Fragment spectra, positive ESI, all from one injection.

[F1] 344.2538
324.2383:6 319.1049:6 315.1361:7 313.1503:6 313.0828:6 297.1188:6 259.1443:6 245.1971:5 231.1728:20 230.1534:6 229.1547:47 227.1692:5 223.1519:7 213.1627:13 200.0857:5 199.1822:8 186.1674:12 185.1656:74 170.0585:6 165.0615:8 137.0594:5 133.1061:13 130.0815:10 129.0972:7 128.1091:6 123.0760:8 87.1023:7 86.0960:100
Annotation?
C17H34N3O4+; most likely C17H33N3O4 as [M+H]+. No structure assigned. Retention 152 s.
Peaks:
86.0960: C5H12N+
123.0760: C3H11N2O3+
137.0594: C8H9O2+
170.0585: C11H8NO+
213.1627: C16H21+
229.1547: C11H21N2O3+
230.1534: C15H20NO+
231.1728: C16H23O+
Ranked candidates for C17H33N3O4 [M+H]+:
5% Leu-Val-Ile, CCC(C)C(NC(=O)C(NC(=O)C(N)CC(C)C)C(C)C)C(=O)O
5% Leu-Val-Leu, CC(C)CC(N)C(=O)NC(C(=O)NC(CC(C)C)C(=O)O)C(C)C
4% Leu-Ile-Val, CCC(C)C(NC(=O)C(N)CC(C)C)C(=O)NC(C(=O)O)C(C)C
86% none of these

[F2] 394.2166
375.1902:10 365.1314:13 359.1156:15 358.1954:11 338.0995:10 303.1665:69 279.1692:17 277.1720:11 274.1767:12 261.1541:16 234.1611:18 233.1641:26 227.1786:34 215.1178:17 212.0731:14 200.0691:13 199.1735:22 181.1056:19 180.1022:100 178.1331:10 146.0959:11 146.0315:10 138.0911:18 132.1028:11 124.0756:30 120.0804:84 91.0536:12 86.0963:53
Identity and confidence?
Precursor loses 2 H2O to 358.1954. Small ions: 146.0959 C10H12N+, 124.0756 C7H10NO+, 120.0804 C8H10N+, 91.0536 C7H7+, 86.0963 C5H12N+. Retention 162 s.

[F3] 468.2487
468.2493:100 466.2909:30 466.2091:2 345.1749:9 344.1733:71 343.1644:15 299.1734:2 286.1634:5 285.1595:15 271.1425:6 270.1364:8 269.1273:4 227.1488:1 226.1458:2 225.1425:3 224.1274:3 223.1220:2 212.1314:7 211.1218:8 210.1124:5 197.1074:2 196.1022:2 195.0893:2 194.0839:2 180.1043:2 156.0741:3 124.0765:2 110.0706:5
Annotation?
Ion formula probably C26H34N3O5+. Possibly formed in the source. Retention 166 s.
Peaks:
110.0706: C5H8N3+
210.1124: C11H16NO3+
211.1218: C14H15N2+
225.1425: C8H21N2O5+
269.1273: C16H17N2O2+
270.1364: C16H18N2O2+•
271.1425: C16H19N2O2+
285.1595: C17H21N2O2+
343.1644: C19H23N2O4+
344.1733: C19H24N2O4+•
468.2493: C26H34N3O5+ (precursor)

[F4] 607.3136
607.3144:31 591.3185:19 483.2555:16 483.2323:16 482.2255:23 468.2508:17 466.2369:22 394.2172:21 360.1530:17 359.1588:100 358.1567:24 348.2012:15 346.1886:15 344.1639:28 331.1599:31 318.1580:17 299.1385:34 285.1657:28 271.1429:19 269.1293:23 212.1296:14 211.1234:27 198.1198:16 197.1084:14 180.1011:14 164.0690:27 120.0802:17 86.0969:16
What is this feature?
C33H43N4O7+; most likely C33H42N4O7 as [M+H]+. No structure assigned. A better scan would help confirm this. Retention 167 s.
Peaks:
86.0969: C5H12N+
120.0802: C8H10N+
164.0690: C7H8N4O+•
180.1011: C10H14NO2+
211.1234: C14H15N2+
212.1296: C14H16N2+•
269.1293: C16H17N2O2+
271.1429: C16H19N2O2+
285.1657: C10H25N2O7+
299.1385: C17H19N2O3+
318.1580: C20H20N3O+
331.1599: C13H23N4O6+
344.1639: C23H22NO2+
346.1886: C22H24N3O+
348.2012: C16H30NO7+
358.1567: C24H22O3+•
359.1588: C19H23N2O5+
360.1530: C18H22N3O5+
394.2172: C28H28NO+
466.2369: C31H32NO3+
482.2255: C26H32N3O6+
483.2323: C26H33N3O6+•
607.3144: C33H43N4O7+ (precursor)

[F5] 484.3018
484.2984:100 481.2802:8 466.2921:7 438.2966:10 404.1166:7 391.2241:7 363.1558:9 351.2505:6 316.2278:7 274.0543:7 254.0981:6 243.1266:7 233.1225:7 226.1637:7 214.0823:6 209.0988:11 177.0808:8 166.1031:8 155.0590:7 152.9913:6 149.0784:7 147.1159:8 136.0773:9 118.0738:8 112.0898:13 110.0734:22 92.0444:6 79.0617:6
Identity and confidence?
Precursor loses H2O to 466.2921, CH2O2 to 438.2966. Small ions: 147.1159 C11H15+. Retention 163 s.

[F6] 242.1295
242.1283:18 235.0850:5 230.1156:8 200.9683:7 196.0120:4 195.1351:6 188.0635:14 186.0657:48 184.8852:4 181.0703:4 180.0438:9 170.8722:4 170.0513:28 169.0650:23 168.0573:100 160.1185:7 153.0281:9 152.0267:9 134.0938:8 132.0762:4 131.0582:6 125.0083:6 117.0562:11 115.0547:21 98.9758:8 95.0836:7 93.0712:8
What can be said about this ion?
[M+H]+ of C13H20ClNO; best candidate, uncertain: threo-Dihydrobupropion, CC(NC(C)(C)C)C(O)c1cccc(Cl)c1. Class: Benzene and substituted derivatives. A better scan would help confirm this. Retention 162 s.
Peaks:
115.0547: C9H7+
168.0573: C9H11ClN+ loss of C4H10O
169.0650: C9H12ClN+•
242.1283: C13H21ClNO+ (precursor)
Ranked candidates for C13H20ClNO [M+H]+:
52% threo-Dihydrobupropion, CC(NC(C)(C)C)C(O)c1cccc(Cl)c1
3% CC(NC(C)(C)C)C(O)c1ccccc1Cl (in silico)
45% none of these

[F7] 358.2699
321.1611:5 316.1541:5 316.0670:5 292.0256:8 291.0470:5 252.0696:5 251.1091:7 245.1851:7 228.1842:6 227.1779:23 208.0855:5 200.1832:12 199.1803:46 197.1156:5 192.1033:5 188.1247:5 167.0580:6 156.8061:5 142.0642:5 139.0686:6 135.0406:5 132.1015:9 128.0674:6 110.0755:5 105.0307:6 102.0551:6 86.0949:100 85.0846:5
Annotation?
Ion formula probably C18H36N3O4+. Much of the strong signal is not assigned to this ion. Retention 158 s.

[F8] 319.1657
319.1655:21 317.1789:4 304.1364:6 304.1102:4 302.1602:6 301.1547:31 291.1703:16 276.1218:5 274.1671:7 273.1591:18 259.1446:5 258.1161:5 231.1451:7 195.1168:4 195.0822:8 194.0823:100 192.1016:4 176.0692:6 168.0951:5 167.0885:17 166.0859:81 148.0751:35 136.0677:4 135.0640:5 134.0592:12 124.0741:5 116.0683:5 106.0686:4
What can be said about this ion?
C17H23N2O4+; most likely C17H22N2O4 as [M+H]+. No structure assigned. Retention 168 s.
Peaks:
134.0592: C8H8NO+
148.0751: C9H10NO+
166.0859: C9H12NO2+
176.0692: C10H10NO2+
195.1168: C15H15+
259.1446: C15H19N2O2+ loss of C2H4O2
273.1591: C16H21N2O2+ loss of CH2O2
276.1218: C15H18NO4+ loss of C2H5N
291.1703: C16H23N2O3+ loss of CO
301.1547: C17H21N2O3+ loss of H2O
319.1655: C17H23N2O4+ (precursor)

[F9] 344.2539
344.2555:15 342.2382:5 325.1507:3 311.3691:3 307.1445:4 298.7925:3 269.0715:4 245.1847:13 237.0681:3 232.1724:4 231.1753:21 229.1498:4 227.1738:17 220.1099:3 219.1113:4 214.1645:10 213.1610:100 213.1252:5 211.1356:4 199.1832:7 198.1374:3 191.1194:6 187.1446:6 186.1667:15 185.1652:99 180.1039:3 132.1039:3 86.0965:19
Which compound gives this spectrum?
Ion formula probably C17H34N3O4+. A better scan would help confirm this. Retention 155 s.
Peaks:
86.0965: C5H12N+
185.1652: C10H21N2O+
187.1446: C9H19N2O2+
227.1738: C12H23N2O2+
245.1847: C12H25N2O3+ loss of C5H9NO
344.2555: C17H34N3O4+ (precursor)
Ranked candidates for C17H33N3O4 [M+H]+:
6% Val-Ile-Ile, CCC(C)C(NC(=O)C(NC(=O)C(N)C(C)C)C(C)CC)C(=O)O
6% Leu-Val-Ile, CCC(C)C(NC(=O)C(NC(=O)C(N)CC(C)C)C(C)C)C(=O)O
4% Ile-Val-Ile, CCC(C)C(N)C(=O)NC(C(=O)NC(C(=O)O)C(C)CC)C(C)C
4% Val-Ile-Leu, CCC(C)C(NC(=O)C(N)C(C)C)C(=O)NC(CC(C)C)C(=O)O
3% Ile-Val-Leu, CCC(C)C(N)C(=O)NC(C(=O)NC(CC(C)C)C(=O)O)C(C)C
77% none of these

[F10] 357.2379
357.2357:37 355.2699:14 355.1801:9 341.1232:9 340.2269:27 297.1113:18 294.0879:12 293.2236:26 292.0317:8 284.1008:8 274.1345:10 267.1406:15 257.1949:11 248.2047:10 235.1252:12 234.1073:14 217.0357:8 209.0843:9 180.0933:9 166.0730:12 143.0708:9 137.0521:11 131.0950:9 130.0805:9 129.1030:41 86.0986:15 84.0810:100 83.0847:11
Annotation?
Small ions: 143.0708 C7H11O3+, 84.0810 C5H10N+, 83.0847 C6H11+. Retention 175 s.

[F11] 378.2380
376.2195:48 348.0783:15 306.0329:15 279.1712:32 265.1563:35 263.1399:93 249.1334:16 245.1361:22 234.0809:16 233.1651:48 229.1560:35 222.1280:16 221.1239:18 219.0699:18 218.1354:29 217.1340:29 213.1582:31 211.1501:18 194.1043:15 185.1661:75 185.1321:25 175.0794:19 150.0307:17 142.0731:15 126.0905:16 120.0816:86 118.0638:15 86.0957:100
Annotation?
Ion formula probably C20H32N3O4+. Retention 157 s.
Peaks:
86.0957: C5H12N+
118.0638: C8H8N+
126.0905: C7H12NO+
150.0307: C8H6O3+•
185.1321: C14H17+
194.1043: C10H14N2O2+•
213.1582: C11H21N2O2+
217.1340: C13H17N2O+
229.1560: C14H19N3+•
233.1651: C14H21N2O+
263.1399: C17H17N3+•
279.1712: C15H23N2O3+ loss of C5H9NO
Ranked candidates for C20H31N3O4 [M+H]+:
7% Ile-Val-Phe, CCC(C)C(N)C(=O)NC(C(=O)NC(Cc1ccccc1)C(=O)O)C(C)C
5% Ile-Phe-Val, CCC(C)C(N)C(=O)NC(Cc1ccccc1)C(=O)NC(C(=O)O)C(C)C
5% Val-Ile-Phe, CCC(C)C(NC(=O)C(N)C(C)C)C(=O)NC(Cc1ccccc1)C(=O)O
4% Leu-Val-Phe, CC(C)CC(N)C(=O)NC(C(=O)NC(Cc1ccccc1)C(=O)O)C(C)C
4% Leu-Phe-Val, CC(C)CC(N)C(=O)NC(Cc1ccccc1)C(=O)NC(C(=O)O)C(C)C
75% none of these

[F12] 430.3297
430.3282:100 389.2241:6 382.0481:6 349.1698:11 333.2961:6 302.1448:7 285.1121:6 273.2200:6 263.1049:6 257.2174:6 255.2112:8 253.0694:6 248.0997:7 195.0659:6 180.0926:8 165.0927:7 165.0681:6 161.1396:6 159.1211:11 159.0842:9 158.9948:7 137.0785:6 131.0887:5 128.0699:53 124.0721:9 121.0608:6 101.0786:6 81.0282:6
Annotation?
Ion formula probably C27H44NO3+. Retention 175 s.

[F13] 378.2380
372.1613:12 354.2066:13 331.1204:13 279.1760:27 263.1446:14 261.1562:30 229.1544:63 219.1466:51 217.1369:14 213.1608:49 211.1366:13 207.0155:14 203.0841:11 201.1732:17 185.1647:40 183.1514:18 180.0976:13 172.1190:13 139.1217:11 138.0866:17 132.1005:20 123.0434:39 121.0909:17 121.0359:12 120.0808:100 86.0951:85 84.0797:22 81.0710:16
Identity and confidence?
Ion formula probably C20H32N3O4+. Retention 158 s.
Peaks:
84.0797: C5H10N+
120.0808: C8H10N+
123.0434: C7H7O2+
132.1005: C6H14NO2+
138.0866: C3H12N3O3+
139.1217: C8H15N2+
180.0976: C5H14N3O4+
185.1647: C10H21N2O+
203.0841: C16H11+
229.1544: C11H21N2O3+
Ranked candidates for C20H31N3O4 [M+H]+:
5% Val-Ile-Phe, CCC(C)C(NC(=O)C(N)C(C)C)C(=O)NC(Cc1ccccc1)C(=O)O
5% Val-Phe-Ile, CCC(C)C(NC(=O)C(Cc1ccccc1)NC(=O)C(N)C(C)C)C(=O)O
90% none of these

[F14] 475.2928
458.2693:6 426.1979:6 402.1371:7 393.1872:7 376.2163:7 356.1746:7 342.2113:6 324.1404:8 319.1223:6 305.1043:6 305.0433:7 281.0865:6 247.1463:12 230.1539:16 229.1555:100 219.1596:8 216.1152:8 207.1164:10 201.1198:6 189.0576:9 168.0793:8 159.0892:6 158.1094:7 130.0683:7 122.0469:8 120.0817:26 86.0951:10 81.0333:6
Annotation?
Ion formula probably C25H39N4O5+. A better scan would help confirm this. Retention 164 s.
Peaks:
81.0333: C5H5O+
168.0793: C12H10N+
207.1164: C16H15+
229.1555: C14H19N3+•
230.1539: C15H20NO+
247.1463: C19H19+
281.0865: C11H13N4O5+

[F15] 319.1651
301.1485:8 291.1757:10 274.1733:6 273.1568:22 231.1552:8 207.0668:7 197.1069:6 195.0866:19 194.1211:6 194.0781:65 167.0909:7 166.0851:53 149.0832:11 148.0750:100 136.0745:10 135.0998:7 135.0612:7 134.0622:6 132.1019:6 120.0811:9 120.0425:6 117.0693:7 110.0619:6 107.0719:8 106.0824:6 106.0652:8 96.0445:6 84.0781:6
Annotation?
C17H23N2O4+; most likely C17H22N2O4 as [M+H]+. No structure assigned. Retention 166 s.
Peaks:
96.0445: C5H6NO+
106.0652: C7H8N+
117.0693: C9H9+
120.0811: C8H10N+
132.1019: C6H14NO2+
136.0745: C8H10NO+
148.0750: C9H10NO+
149.0832: C9H11NO+•
166.0851: C9H12NO2+
197.1069: C13H13N2+

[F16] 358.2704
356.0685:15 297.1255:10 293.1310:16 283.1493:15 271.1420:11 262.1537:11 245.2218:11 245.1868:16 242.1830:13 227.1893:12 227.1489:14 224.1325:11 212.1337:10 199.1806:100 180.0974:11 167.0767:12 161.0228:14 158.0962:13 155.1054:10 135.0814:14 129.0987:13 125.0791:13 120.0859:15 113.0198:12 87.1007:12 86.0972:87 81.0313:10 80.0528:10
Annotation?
Ion formula probably C18H36N3O4+. A better scan would help confirm this. Retention 160 s.

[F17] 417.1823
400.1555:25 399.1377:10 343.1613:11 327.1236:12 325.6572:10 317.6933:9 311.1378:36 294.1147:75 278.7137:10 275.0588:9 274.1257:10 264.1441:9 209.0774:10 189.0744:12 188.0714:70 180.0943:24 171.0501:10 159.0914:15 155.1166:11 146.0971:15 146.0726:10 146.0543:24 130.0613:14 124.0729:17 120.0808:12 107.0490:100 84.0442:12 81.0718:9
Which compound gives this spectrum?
Ion formula probably C25H25N2O4+. A better scan would help confirm this. Retention 166 s.
Peaks:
84.0442: C4H6NO+
107.0490: C7H7O+
120.0808: C8H10N+
155.1166: C8H15N2O+
159.0914: C10H11N2+
294.1147: C21H14N2+•
311.1378: C18H19N2O3+
327.1236: C22H17NO2+•
400.1555: C25H22NO4+ loss of NH3

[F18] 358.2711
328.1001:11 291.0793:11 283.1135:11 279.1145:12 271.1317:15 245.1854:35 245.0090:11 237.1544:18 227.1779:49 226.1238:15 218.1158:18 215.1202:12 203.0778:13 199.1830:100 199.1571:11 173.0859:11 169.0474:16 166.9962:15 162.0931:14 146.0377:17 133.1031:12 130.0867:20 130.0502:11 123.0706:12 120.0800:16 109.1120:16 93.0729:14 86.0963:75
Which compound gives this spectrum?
Ion formula probably C18H36N3O4+. A better scan would help confirm this. Much of the strong signal is not assigned to this ion. Retention 161 s.

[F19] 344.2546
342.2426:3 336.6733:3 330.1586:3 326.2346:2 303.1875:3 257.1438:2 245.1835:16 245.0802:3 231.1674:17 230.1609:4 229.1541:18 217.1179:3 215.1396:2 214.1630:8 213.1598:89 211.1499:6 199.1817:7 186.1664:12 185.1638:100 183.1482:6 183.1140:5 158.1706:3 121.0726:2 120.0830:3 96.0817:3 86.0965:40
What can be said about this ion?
[M+H]+ of C17H33N3O4; a weak lead is Ile-Val-Leu, CCC(C)C(N)C(=O)NC(C(=O)NC(CC(C)C)C(=O)O)C(C)C or something close to it. Class: Polypeptides. Retention 153 s.
Peaks:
86.0965: C5H12N+
183.1482: C10H19N2O+
185.1638: C10H21N2O+
213.1598: C11H21N2O2+
229.1541: C11H21N2O3+

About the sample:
Organism or sample type: Homo sapiens
Acquired on: maXis
Material: feces
Clinical group: liver cirrhosis
Extract: methanol-water (1:1)
Method: reverse phase C18, ESI positive, maXis II
Data set: twin study
